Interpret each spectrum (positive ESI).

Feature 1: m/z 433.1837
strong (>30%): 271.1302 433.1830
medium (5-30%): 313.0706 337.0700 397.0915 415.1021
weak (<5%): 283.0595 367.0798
Ion formula probably C21H30NaO8+. Estimated probability 0.61. Retention time: 5.3 min.

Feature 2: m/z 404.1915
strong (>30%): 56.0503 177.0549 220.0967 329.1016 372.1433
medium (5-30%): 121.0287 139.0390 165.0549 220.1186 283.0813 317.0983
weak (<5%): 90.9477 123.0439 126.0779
Ion formula C18H30NO9+; adduct and structure open. A better scan would help confirm this. Estimated probability 0.98. Retention time: 4.1 min.

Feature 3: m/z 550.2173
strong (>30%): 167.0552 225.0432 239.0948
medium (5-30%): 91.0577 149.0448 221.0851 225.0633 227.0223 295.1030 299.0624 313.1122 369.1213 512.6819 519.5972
Reads as siloxane background ion. Estimated probability 0.95. Retention time: 9.8 min.

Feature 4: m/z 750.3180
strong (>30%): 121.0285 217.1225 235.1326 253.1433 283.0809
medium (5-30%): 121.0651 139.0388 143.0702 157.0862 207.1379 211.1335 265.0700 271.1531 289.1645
Low-mass fragments fit 157.0862 C8H13O3+, 121.0651 C8H9O+. Formula: undetermined. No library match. Retention time: 4.6 min.

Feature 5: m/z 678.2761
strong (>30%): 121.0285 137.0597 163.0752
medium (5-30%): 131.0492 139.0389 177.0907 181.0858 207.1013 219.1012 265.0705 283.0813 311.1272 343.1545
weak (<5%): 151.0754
Formula candidates: C33H44NO14+ (94% of fragment height). If right, neutral C33H40O14, [M+NH4]+. If C33H44NO14+: fragments: 137.0597 C8H9O2+, 121.0285 C7H5O2+. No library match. Retention time: 4.9 min.

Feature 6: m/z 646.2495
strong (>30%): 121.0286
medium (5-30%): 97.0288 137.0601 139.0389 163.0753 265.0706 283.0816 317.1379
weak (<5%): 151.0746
Peaks explained: 317.1379 C18H21O5+, 283.0816 C13H15O7+, 265.0706 C13H13O6+, 163.0753 C10H11O2+, 139.0389 C7H7O3+, 121.0286 C7H5O2+. Ion formula probably C32H40NO13+. Estimated probability 0.80. Retention time: 4.8 min.

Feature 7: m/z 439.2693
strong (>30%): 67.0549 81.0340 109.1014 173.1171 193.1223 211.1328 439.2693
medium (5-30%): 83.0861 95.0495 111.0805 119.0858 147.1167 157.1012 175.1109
Main product ions: 211.1328 C12H19O3+, 193.1223 C12H17O2+, 109.1014 C8H13+, 67.0549 C5H7+. Ion C24H39O7+, likely [M+H]+ of C24H38O7; structure open. Estimated probability 0.74. Retention time: 6.2 min.

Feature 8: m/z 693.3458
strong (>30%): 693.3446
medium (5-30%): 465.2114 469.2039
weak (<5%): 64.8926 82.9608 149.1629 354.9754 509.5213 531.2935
Fragment formulas: 531.2935 C28H44NaO8+, 469.2039 C21H34NaO10+. Ion formula probably C34H54NaO13+. Estimated probability 0.52. Retention time: 7.0 min.

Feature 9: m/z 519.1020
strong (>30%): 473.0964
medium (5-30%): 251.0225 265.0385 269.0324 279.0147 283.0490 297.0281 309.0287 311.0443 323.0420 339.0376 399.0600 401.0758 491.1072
Mass differences fit CO to 491.1072, CH2O2 to 473.0964. Formula candidates: C20H24ClN2O12+ (97% of fragment height). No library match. Retention time: 3.2 min.

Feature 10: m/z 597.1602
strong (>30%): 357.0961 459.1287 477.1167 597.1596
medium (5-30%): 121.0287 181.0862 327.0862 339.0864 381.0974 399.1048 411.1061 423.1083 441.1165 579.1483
Formula candidates: C28H30NaO13+ (90% of fragment height). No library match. Retention time: 4.5 min.

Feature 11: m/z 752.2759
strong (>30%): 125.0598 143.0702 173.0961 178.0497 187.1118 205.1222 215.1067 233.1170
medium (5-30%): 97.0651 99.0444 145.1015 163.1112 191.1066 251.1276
Fragments: 233.1170 C14H17O3+, 215.1067 C14H15O2+, 205.1222 C13H17O2+, 187.1118 C13H15O+, 178.0497 C9H8NO3+, 173.0961 C12H13O+. Ion formula probably C35H46NO17+. Estimated probability 0.57. Retention time: 5.2 min.

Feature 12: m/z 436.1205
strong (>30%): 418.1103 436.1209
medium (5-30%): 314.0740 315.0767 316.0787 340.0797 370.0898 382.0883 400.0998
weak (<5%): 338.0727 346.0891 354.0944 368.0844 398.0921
Probably not a sample metabolite as such: iron adduct ion, FeC17H32O7S+. Estimated probability 0.73. Retention time: 4.6 min.

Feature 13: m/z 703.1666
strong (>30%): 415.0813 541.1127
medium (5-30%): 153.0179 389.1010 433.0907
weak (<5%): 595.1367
Fragments: 541.1127 C30H21O10+, 415.0813 C24H15O7+, 153.0179 C7H5O4+. Ion C36H31O15+, likely [M+H]+ of C36H30O15; structure open. Estimated probability 0.89. Retention time: 6.4 min.

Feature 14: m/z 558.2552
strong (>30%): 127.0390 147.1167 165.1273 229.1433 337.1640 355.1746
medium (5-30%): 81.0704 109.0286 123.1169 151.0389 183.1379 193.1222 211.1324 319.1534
Ion formula probably C26H40NO12+. Another ion of the same compound would help confirm this. Estimated probability 0.64. Retention time: 5.8 min.

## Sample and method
Source: Ochna multiflora
MS platform: Orbitrap Fusion
Study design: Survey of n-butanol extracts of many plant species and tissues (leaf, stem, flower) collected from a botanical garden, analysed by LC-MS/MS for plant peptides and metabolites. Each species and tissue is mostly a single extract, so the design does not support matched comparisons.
Setting: botanical garden, adult live plants
Material: leaf
Title: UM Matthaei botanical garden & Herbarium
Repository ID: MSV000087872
